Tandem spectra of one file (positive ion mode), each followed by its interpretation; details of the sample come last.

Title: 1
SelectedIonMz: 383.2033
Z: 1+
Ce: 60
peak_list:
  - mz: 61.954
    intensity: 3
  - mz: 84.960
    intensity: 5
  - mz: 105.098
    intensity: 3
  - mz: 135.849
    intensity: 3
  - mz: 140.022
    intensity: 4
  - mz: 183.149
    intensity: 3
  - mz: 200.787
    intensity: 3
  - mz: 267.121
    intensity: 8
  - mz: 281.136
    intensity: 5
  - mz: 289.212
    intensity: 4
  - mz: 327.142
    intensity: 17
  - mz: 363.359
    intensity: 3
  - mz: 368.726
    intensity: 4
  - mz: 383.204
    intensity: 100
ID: Best ion formula, uncertain: C18H32NaO7+. Retention 9.6 min.

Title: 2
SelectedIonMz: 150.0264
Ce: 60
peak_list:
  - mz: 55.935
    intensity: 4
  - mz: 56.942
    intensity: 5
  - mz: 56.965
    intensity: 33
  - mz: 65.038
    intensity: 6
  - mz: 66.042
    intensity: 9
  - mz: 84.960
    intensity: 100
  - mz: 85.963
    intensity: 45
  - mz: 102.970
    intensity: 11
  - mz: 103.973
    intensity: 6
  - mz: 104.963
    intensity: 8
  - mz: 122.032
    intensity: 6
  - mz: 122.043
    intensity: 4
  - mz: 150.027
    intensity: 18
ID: Reads as inorganic or metal-containing ion. Estimated probability 0.80. The spectrum may be mixed. Retention 9.6 min.

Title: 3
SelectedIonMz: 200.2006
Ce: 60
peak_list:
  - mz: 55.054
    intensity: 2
    label: "C4H7+"
  - mz: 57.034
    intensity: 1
    label: "C3H5O+"
  - mz: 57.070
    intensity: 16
    label: "C4H9+"
  - mz: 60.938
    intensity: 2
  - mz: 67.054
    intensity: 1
    label: "C5H7+"
  - mz: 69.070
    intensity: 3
    label: "C5H9+"
  - mz: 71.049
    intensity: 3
    label: "C4H7O+"
  - mz: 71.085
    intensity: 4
    label: "C5H11+"
  - mz: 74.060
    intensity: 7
    label: "C3H8NO+"
  - mz: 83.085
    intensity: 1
    label: "C6H11+"
  - mz: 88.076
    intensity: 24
    label: "C4H10NO+"
  - mz: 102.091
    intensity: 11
    label: "C5H12NO+ (loss of C7H14)"
  - mz: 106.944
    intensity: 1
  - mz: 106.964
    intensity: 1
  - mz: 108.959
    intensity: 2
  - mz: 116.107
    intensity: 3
    label: "C6H14NO+ (loss of C6H12)"
  - mz: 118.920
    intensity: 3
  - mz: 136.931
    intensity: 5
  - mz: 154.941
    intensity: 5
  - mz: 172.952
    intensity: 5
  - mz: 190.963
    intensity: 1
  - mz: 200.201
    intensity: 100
    label: "C12H26NO+ precursor"
ID: Likely Dodecanamide, CCCCCCCCCCCC(N)=O or a close isomer (C12H25NO, [M+H]+). Class: Fatty Acyls. Estimated probability 0.74. Retention 9.6 min.
Candidates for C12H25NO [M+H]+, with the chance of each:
0.74 Dodecanamide, CCCCCCCCCCCC(N)=O
0.26 other

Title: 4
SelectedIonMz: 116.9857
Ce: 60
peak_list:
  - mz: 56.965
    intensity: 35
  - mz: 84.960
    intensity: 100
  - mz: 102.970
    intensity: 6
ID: Reads as inorganic or metal-containing ion. Estimated probability 0.80. Retention 9.6 min.

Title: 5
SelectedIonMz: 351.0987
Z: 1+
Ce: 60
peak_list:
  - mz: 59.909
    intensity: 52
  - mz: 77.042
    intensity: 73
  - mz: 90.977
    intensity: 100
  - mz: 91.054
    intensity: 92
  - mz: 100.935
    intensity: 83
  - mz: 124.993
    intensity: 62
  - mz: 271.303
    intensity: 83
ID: Composition C19H20KO4+; not identified further. This ion alone may not settle the call. Much of the strong signal is not assigned to this ion. Retention 9.5 min.

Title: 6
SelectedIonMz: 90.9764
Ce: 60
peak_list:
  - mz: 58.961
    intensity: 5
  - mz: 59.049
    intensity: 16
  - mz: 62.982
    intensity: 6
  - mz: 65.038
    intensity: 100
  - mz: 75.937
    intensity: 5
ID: Not annotated. Retention 9.5 min.

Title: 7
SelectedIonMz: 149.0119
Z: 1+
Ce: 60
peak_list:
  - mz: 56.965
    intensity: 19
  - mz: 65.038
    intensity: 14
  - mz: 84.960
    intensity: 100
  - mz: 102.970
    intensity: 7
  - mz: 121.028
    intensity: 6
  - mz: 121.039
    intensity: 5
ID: Reads as calcium adduct ion (CaC3H9O4+). This scan alone may not settle the call. Estimated probability 0.94. Retention 9.5 min.

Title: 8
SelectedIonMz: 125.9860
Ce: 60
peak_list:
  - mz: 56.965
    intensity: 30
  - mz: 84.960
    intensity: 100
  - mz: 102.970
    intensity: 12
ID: Reads as calcium adduct ion (CaC3H4NO2+). Estimated probability 0.65. Retention 9.6 min.

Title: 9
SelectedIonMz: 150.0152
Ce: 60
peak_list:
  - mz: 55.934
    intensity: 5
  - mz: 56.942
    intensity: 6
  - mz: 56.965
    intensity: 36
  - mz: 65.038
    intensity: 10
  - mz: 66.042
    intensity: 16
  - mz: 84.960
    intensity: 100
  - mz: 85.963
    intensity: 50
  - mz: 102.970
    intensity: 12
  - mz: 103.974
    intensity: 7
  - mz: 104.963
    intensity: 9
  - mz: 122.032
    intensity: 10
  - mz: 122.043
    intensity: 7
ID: Reads as inorganic or metal-containing ion. This scan alone may not settle the call. Estimated probability 0.78. The spectrum may be mixed. Retention 9.5 min.

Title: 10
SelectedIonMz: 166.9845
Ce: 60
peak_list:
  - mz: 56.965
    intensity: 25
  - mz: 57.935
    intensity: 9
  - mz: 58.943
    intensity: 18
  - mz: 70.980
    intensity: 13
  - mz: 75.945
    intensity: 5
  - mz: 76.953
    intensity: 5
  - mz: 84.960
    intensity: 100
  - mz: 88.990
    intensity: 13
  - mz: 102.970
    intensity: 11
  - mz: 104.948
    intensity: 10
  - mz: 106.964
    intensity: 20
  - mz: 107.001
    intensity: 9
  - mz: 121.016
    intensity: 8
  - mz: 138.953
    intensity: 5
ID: Reads as inorganic or metal-containing ion. Estimated probability 0.80. Retention 9.5 min.

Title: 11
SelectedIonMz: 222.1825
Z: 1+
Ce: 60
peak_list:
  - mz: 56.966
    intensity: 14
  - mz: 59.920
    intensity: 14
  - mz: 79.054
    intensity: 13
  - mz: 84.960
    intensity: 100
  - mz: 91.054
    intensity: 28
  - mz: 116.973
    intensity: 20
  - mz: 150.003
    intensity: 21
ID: Composition C12H25NNaO+; not identified further. This ion alone may not settle the call. Much of the strong signal is not assigned to this ion. Retention 9.6 min.

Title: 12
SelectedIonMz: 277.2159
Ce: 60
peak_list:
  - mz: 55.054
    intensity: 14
    label: "C4H7+"
  - mz: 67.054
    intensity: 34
    label: "C5H7+"
  - mz: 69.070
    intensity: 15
    label: "C5H9+"
  - mz: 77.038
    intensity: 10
    label: "C6H5+"
  - mz: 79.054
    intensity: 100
    label: "C6H7+"
  - mz: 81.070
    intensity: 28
    label: "C6H9+"
  - mz: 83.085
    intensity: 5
    label: "C6H11+"
  - mz: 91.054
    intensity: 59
    label: "C7H7+"
  - mz: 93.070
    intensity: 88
    label: "C7H9+"
  - mz: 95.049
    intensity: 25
    label: "C6H7O+"
  - mz: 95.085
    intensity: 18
    label: "C7H11+"
  - mz: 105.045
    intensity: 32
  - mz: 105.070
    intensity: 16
    label: "C8H9+"
  - mz: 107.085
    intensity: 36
    label: "C8H11+"
  - mz: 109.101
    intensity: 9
    label: "C8H13+"
  - mz: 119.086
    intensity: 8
    label: "C9H11+"
  - mz: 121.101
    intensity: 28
    label: "C9H13+"
  - mz: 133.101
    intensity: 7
    label: "C10H13+"
  - mz: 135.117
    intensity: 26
    label: "C10H15+"
  - mz: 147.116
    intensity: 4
    label: "C11H15+"
  - mz: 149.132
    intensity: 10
    label: "C11H17+"
  - mz: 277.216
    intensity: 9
    label: "C18H29O2+ precursor"
ID: Tentatively the lipid FA 18:3;O (C18H30O3, [M+H-H2O]+). Estimated probability 0.70. Retention 9.6 min.

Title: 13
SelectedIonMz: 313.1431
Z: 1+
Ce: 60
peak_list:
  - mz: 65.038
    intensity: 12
    label: "C5H5+"
  - mz: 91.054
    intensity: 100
    label: "C7H7+"
  - mz: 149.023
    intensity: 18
    label: "C8H5O3+"
ID: Likely Benzyl butyl phthalate, CCCCOC(=O)c1ccccc1C(=O)OCc1ccccc1 or a close isomer (C19H20O4, [M+H]+). Class: Benzene and substituted derivatives. Estimated probability 0.85. Retention 9.5 min.
Candidates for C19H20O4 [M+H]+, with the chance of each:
0.85 Benzyl butyl phthalate, CCCCOC(=O)c1ccccc1C(=O)OCc1ccccc1
0.15 other

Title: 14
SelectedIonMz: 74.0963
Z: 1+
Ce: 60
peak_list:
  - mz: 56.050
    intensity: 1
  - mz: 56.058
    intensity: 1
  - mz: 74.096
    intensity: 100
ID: Composition C4H12N+; not identified further. This scan alone may not settle the call. Retention 9.5 min.

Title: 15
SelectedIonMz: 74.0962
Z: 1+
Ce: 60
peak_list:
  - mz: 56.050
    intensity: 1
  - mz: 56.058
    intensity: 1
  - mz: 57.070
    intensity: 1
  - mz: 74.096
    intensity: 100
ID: Composition C4H12N+; not identified further. Retention 9.6 min.

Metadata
Sample origin: Quercus ilex
Mass spectrometer: Thermo Q Exactive Orbitrap
This injection: material: leaf; time: day 12; method: positive mode; treatment: combined stress (P. cinnamomi inoculation plus drought); chromatography: Reversed phase; ACQUITY UPLC BEH C18 (100 x 2.1mm,1.7um)
Project: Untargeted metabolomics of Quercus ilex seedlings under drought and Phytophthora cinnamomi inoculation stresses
